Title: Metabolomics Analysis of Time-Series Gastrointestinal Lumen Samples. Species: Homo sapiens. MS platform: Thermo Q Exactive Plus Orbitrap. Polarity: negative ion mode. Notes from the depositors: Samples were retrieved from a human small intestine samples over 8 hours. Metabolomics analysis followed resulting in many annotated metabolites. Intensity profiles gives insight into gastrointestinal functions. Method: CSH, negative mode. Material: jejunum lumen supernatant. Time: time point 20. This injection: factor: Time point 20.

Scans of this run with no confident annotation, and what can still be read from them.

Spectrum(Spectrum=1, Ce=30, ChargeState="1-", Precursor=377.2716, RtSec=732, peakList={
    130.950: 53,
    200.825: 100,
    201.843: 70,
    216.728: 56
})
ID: Best ion formula, uncertain: C23H37O4-. Much of the strong signal is not assigned to this ion.

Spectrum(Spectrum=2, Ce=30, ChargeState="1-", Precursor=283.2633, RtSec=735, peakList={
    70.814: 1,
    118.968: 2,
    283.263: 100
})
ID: Composition C18H35O2-; not identified further. A better scan would help confirm this.

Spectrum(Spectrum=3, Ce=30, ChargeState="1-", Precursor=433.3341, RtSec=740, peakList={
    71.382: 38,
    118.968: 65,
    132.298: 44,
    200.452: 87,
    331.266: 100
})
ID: Best ion formula, uncertain: C27H45O4-. A better scan would help confirm this. Much of the strong signal is not assigned to this ion.

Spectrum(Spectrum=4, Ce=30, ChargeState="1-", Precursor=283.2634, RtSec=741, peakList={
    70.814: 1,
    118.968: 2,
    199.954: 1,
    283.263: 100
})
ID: Composition C18H35O2-; not identified further. A better scan would help confirm this.

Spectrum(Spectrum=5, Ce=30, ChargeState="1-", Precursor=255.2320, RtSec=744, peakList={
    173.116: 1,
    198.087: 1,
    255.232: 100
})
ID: Best ion formula, uncertain: C16H31O2-. A better scan would help confirm this.

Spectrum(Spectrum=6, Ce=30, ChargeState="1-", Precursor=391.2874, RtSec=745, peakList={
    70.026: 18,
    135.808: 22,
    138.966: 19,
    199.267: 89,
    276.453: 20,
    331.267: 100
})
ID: Best ion formula, uncertain: C24H39O4-. Much of the strong signal is not assigned to this ion.

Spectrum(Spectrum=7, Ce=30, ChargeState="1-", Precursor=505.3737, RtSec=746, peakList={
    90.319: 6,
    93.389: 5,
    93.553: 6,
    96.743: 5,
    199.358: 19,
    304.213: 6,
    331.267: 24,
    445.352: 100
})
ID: Best ion formula, uncertain: C27H53O8-. A better scan would help confirm this. Confidence 0.88.

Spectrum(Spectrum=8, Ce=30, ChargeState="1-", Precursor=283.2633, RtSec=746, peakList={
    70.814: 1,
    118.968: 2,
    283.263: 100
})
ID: Composition C18H35O2-; not identified further. A better scan would help confirm this.
